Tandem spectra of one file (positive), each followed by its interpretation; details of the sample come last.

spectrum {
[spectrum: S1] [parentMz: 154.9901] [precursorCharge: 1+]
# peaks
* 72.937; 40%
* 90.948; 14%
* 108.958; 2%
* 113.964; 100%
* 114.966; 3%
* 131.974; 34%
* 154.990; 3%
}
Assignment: Reads as inorganic or metal-containing ion. Estimated probability 0.80. Elutes at 170 s.

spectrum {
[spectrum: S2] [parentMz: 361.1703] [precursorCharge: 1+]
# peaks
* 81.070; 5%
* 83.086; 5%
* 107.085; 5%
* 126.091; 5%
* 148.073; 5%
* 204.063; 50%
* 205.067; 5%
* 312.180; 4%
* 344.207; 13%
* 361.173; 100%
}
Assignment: Small ions: 107.085 C8H11+, 83.086 C6H11+, 81.070 C6H9+. No formula scored well. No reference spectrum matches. Elutes at 170 s.

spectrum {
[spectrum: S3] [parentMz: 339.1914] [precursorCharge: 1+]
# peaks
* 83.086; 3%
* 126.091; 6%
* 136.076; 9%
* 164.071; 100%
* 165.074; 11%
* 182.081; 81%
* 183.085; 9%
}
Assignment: Candidate ion formulas, none certain: C17H27N2O5+, score 0.69. Under C17H27N2O5+: peaks explained: 182.081 C9H12NO3+, 164.071 C9H10NO2+, 136.076 C8H10NO+, 126.091 C7H12NO+. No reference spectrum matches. Elutes at 170 s.

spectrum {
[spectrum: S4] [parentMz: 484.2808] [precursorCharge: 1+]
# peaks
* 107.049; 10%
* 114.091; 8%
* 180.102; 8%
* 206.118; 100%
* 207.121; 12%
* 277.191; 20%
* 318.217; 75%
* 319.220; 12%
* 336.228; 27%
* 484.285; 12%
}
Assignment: [M+H]+ of C27H37N3O5; best candidate, uncertain: CC(=O)NCCCCN(CCCNC(=O)CCc1ccc(O)cc1)C(=O)CCc1ccc(O)cc1. Estimated probability 0.64. Elutes at 171 s.
Ranked candidates for C27H37N3O5 [M+H]+: CC(=O)NCCCCN(CCCNC(=O)CCc1ccc(O)cc1)C(=O)CCc1ccc(O)cc1, p=0.64; other, p=0.36
Peak assignments: 107.049 = C7H7O+; 114.091 = C6H12NO+; 180.102 = C10H14NO2+; 206.118 = C12H16NO2+; 277.191 = C16H25N2O2+; 318.217 = C18H28N3O2+ (loss of C9H10O3); 336.228 = C18H30N3O3+ (loss of C9H8O2); 484.285 = precursor

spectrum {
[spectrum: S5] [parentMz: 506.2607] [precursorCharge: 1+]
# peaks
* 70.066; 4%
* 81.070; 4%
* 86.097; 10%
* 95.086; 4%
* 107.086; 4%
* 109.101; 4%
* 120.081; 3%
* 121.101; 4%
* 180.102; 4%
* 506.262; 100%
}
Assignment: [M+Na]+ of C27H37N3O5; best candidate, uncertain: CC(=O)NCCCCN(CCCNC(=O)CCc1ccc(O)cc1)C(=O)CCc1ccc(O)cc1. This ion alone may not settle the call. Estimated probability 0.59. Elutes at 171 s.
Peak assignments: 70.066 = C4H8N+; 81.070 = C6H9+; 86.097 = C5H12N+; 95.086 = C7H11+; 107.086 = C8H11+; 109.101 = C8H13+; 120.081 = C8H10N+; 121.101 = C9H13+; 180.102 = C10H14NO2+; 506.262 = precursor

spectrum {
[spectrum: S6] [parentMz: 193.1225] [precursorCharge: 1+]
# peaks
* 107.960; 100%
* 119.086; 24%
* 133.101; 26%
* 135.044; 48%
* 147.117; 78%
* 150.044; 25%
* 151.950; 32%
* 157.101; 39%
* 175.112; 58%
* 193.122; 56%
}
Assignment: Ion formula C12H17O2+; adduct and structure open. Possibly formed in the source. Estimated probability 1.00. Elutes at 171 s.
Peak assignments: 119.086 = C9H11+ (loss of C3H6O2); 133.101 = C10H13+ (loss of C2H4O2); 135.044 = C8H7O2+ (loss of C4H10); 147.117 = C11H15+ (loss of CH2O2); 157.101 = C12H13+ (loss of 2 H2O); 175.112 = C12H15O+ (loss of H2O); 193.122 = precursor

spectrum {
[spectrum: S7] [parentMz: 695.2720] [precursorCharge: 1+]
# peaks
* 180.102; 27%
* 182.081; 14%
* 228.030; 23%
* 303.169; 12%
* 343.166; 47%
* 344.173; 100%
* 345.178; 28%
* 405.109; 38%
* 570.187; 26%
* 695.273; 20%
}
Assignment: No formula scored well. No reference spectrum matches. Elutes at 172 s.

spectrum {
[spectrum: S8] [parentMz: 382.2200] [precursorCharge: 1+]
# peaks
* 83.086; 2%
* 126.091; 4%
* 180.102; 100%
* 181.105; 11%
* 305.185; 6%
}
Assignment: Candidate ion formulas, none certain: C20H32NO6+, score 0.27; C18H33NNaO6+, score 0.09. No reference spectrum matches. Elutes at 173 s.

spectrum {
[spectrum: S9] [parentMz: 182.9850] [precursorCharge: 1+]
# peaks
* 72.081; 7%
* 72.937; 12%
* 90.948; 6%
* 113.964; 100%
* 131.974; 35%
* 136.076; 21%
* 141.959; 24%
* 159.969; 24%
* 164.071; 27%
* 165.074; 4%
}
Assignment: Reads as inorganic or metal-containing ion. Estimated probability 0.80. Elutes at 173 s.

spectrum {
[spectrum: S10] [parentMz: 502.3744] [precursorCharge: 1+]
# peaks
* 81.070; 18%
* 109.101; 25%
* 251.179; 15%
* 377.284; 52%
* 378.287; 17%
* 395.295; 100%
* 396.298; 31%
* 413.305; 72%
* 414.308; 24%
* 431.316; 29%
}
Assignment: C27H52NO7+; most likely C27H48O7 as [M+NH4]+. No structure assigned. Elutes at 173 s.

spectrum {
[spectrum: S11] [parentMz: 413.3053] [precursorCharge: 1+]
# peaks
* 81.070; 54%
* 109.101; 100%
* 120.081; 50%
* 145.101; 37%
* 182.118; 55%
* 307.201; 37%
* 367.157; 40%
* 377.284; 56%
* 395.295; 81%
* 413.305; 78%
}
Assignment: Precursor loses H2O to 395.295, 2 H2O to 377.284. Small ions: 145.101 C11H13+, 120.081 C8H10N+, 109.101 C8H13+, 81.070 C6H9+. Commonly read as 120.081 (phenylalanine immonium), though other structures fit. No formula scored well. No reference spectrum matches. Elutes at 173 s.

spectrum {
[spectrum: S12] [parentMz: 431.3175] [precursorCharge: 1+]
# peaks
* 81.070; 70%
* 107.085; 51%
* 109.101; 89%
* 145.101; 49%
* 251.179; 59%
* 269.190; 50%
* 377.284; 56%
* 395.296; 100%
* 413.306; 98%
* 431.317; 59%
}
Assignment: Precursor loses H2O to 413.306, 2 H2O to 395.296, 3 H2O to 377.284. Small ions: 145.101 C11H13+, 109.101 C8H13+, 107.085 C8H11+, 81.070 C6H9+. No formula scored well. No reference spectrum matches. Elutes at 174 s.

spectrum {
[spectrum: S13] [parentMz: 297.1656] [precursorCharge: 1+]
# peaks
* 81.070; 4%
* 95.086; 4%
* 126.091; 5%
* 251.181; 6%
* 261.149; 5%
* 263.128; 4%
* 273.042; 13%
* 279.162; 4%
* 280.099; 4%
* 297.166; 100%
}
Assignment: Ion formula probably C14H26NaO5+. This ion alone may not settle the call. Elutes at 174 s.

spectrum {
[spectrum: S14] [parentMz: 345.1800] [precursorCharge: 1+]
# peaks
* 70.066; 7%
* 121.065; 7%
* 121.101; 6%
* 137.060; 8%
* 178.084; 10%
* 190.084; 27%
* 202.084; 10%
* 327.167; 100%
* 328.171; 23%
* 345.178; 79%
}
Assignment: Small ions: 121.101 C9H13+. No formula scored well. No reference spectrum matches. Elutes at 174 s.

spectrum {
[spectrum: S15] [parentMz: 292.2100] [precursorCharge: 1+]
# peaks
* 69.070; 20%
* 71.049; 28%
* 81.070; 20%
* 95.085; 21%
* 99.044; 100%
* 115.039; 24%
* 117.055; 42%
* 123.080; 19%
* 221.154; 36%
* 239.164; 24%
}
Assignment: Tentatively the lipid FA 14:1;O3 (C14H26O5, [M+NH4]+). Estimated probability 0.71. Elutes at 174 s.
Peak assignments: 69.070 = C5H9+; 71.049 = C4H7O+; 81.070 = C6H9+; 95.085 = C7H11+ (loss of C7H19NO5); 99.044 = C5H7O2+ (loss of C9H23NO3); 115.039 = C5H7O3+ (loss of C9H23NO2); 117.055 = C5H9O3+ (loss of C9H21NO2); 123.080 = C8H11O+ (loss of C6H19NO4); 221.154 = C14H21O2+ (loss of H9NO3); 239.164 = C14H23O3+ (loss of 2 H2O + NH3)

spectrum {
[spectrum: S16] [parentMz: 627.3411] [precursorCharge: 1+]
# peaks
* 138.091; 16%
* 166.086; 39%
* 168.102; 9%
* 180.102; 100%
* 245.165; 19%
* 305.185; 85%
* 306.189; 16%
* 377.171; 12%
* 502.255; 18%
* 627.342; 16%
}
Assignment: C33H47N4O8+; most likely C33H46N4O8 as [M+H]+. No structure assigned. This scan alone may not settle the call. Estimated probability 0.87. Elutes at 175 s.
Peak assignments: 138.091 = C8H12NO+; 166.086 = C9H12NO2+; 168.102 = C9H14NO2+; 180.102 = C10H14NO2+; 245.165 = C15H21N2O+; 305.185 = C17H25N2O3+; 377.171 = C19H25N2O6+; 502.255 = C26H36N3O7+ (loss of C7H11NO); 627.342 = precursor

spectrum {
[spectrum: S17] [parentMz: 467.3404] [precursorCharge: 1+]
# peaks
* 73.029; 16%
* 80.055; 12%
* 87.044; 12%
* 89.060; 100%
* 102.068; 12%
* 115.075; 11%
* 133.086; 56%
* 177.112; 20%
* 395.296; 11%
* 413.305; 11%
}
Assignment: Small ions: 89.060 C4H9O2+, 87.044 C4H7O2+, 73.029 C3H5O2+. Commonly read as 89.060 (polyethylene glycol unit), though other structures fit. No formula scored well. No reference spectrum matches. Elutes at 175 s.

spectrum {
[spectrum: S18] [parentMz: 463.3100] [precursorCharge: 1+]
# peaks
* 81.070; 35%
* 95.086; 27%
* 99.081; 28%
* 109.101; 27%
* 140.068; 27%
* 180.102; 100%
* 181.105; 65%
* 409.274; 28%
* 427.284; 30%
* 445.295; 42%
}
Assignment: Small ions: 109.101 C8H13+, 95.086 C7H11+, 81.070 C6H9+. No formula scored well. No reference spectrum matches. Elutes at 175 s.

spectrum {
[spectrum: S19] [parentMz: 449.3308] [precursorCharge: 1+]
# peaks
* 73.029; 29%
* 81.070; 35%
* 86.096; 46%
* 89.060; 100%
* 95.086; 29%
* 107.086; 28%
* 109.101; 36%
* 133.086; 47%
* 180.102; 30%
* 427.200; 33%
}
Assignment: Small ions: 109.101 C8H13+, 107.086 C8H11+, 95.086 C7H11+, 89.060 C4H9O2+, 86.096 C5H12N+, 81.070 C6H9+, 73.029 C3H5O2+. Commonly read as 89.060 (polyethylene glycol unit), 86.096 (leucine or isoleucine immonium), though other structures fit. No formula scored well. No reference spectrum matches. Elutes at 176 s.

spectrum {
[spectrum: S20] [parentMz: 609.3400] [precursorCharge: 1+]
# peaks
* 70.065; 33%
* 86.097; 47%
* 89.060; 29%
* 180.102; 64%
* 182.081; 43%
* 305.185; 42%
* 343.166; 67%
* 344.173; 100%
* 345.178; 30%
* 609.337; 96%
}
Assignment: Small ions: 89.060 C4H9O2+, 86.097 C5H12N+, 70.065 C4H8N+. Commonly read as 89.060 (polyethylene glycol unit), 86.097 (leucine or isoleucine immonium), 70.065 (proline immonium), though other structures fit. No formula scored well. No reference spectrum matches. Elutes at 176 s.

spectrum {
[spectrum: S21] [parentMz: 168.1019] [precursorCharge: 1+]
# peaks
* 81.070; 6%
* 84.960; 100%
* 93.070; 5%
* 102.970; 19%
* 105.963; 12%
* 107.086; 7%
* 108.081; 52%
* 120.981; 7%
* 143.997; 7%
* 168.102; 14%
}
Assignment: Ion formula probably C9H14NO2+. Much of the strong signal is not assigned to this ion. Elutes at 176 s.

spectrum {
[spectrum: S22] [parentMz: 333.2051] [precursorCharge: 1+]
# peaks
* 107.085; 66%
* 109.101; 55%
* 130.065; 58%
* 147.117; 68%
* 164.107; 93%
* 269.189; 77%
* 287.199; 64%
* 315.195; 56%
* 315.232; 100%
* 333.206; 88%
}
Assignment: C20H29O4+; most likely C20H28O4 as [M+H]+. No structure assigned. Estimated probability 0.74. Elutes at 177 s.
Peak assignments: 107.085 = C8H11+; 109.101 = C8H13+; 147.117 = C11H15+ (loss of C9H14O4); 269.189 = C19H25O+ (loss of CH2O2 + H2O); 287.199 = C19H27O2+ (loss of CH2O2); 315.195 = C20H27O3+ (loss of H2O); 333.206 = precursor

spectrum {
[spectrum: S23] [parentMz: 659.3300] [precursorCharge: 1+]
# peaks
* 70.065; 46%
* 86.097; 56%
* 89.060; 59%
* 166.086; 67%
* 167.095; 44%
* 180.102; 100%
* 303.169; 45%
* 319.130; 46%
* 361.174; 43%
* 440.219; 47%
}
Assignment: Small ions: 89.060 C4H9O2+, 86.097 C5H12N+, 70.065 C4H8N+. Commonly read as 89.060 (polyethylene glycol unit), 86.097 (leucine or isoleucine immonium), 70.065 (proline immonium), though other structures fit. No formula scored well. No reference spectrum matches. Elutes at 177 s.

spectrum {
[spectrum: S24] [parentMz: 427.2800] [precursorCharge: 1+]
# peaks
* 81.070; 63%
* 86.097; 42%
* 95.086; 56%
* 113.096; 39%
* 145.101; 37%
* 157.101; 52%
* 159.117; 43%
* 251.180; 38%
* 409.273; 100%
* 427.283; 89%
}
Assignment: Small ions: 159.117 C12H15+, 157.101 C12H13+, 145.101 C11H13+, 95.086 C7H11+, 86.097 C5H12N+, 81.070 C6H9+. Commonly read as 86.097 (leucine or isoleucine immonium), though other structures fit. No formula scored well. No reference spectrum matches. Elutes at 177 s.

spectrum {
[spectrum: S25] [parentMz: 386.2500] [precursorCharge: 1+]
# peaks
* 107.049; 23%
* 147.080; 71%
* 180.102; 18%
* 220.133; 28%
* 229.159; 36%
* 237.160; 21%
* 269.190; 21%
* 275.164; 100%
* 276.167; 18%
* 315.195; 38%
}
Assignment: No formula scored well. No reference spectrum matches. Elutes at 178 s.

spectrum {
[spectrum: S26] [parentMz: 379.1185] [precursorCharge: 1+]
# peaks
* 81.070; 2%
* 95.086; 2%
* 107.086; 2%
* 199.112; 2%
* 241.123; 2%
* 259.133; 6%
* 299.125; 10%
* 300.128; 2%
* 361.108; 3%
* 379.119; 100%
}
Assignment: Precursor loses H2O to 361.108. Small ions: 107.086 C8H11+, 95.086 C7H11+, 81.070 C6H9+. No formula scored well. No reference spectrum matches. Elutes at 178 s.

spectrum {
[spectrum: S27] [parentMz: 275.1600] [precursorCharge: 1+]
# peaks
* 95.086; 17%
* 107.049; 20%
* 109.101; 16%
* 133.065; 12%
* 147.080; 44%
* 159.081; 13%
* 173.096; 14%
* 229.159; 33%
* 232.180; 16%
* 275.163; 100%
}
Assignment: Small ions: 109.101 C8H13+, 95.086 C7H11+. No formula scored well. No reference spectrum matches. Elutes at 179 s.

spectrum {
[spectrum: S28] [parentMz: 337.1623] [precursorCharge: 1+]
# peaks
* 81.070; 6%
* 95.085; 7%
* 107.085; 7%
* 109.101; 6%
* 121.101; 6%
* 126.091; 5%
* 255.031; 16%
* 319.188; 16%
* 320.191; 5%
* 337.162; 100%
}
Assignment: Small ions: 121.101 C9H13+, 109.101 C8H13+, 107.085 C8H11+, 95.085 C7H11+, 81.070 C6H9+. No formula scored well. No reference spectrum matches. Elutes at 179 s.

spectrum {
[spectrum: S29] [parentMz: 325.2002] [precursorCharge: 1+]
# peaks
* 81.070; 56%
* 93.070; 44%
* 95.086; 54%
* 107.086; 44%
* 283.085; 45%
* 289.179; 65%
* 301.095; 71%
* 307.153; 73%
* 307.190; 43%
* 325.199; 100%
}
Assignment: Ion formula probably C18H29O5+. Estimated probability 0.69. Elutes at 181 s.
Peak assignments: 81.070 = C6H9+; 93.070 = C7H9+; 95.086 = C7H11+; 107.086 = C8H11+; 289.179 = C18H25O3+ (loss of 2 H2O); 307.190 = C18H27O4+ (loss of H2O); 325.199 = precursor

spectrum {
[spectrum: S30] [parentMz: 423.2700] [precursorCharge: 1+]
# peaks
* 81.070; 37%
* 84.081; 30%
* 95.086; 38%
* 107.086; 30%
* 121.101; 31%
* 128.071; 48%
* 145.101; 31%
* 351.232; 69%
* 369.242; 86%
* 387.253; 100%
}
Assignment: Small ions: 145.101 C11H13+, 121.101 C9H13+, 107.086 C8H11+, 95.086 C7H11+, 84.081 C5H10N+, 81.070 C6H9+. Commonly read as 84.081 (lysine or pipecolate immonium), though other structures fit. No formula scored well. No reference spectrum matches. Elutes at 181 s.

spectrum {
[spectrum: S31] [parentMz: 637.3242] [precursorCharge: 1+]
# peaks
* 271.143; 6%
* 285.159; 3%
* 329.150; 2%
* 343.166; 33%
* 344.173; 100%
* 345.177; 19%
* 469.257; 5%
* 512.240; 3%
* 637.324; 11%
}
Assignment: C34H45N4O8+; most likely C17H22N2O4 as [2M+H]+. No structure assigned. This ion alone may not settle the call. Estimated probability 0.74. Elutes at 181 s.
Peak assignments: 271.143 = C16H19N2O2+; 343.166 = C19H23N2O4+; 344.173 = C19H24N2O4+•; 637.324 = precursor

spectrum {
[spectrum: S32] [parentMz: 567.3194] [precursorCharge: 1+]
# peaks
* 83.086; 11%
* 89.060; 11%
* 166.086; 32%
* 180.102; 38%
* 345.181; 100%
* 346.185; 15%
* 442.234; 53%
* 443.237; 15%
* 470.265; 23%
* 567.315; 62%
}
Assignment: Small ions: 89.060 C4H9O2+, 83.086 C6H11+. No formula scored well. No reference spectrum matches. Elutes at 182 s.

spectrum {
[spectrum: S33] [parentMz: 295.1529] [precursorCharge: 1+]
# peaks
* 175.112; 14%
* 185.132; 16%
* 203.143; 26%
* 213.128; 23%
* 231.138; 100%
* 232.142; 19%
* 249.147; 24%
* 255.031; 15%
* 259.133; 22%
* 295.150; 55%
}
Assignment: Precursor loses 2 H2O to 259.133, CH2O2 to 249.147, CH2O2 + H2O to 231.138. Candidate ion formulas, none certain: C16H23O5+, score 0.87. Top candidate: [M+H]+ of C16H22O5. Under C16H23O5+: main product ions: 259.133 C16H19O3+, 249.147 C15H21O3+, 231.138 C15H19O2+, 213.128 C15H17O+, 203.143 C14H19O+, 185.132 C14H17+, 175.112 C12H15O+. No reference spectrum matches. Elutes at 182 s.

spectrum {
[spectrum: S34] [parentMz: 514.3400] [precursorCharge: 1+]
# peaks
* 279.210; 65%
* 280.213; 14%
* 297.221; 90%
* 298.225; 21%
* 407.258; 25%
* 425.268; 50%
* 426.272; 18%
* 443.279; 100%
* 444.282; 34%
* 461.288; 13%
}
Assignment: C27H48NO8+; most likely C27H44O8 as [M+NH4]+. No structure assigned. Estimated probability 0.78. Elutes at 182 s.
Peak assignments: 279.210 = C21H27+; 425.268 = C27H37O4+ (loss of H11NO4); 443.279 = C27H39O5+ (loss of H9NO3); 461.288 = C27H41O6+ (loss of 2 H2O + NH3)

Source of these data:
Source: Rattus norvegicus
Mass spectrometer: Q Exactive
Sample metadata: material: feces
Project: ONR RatStudy
Accession: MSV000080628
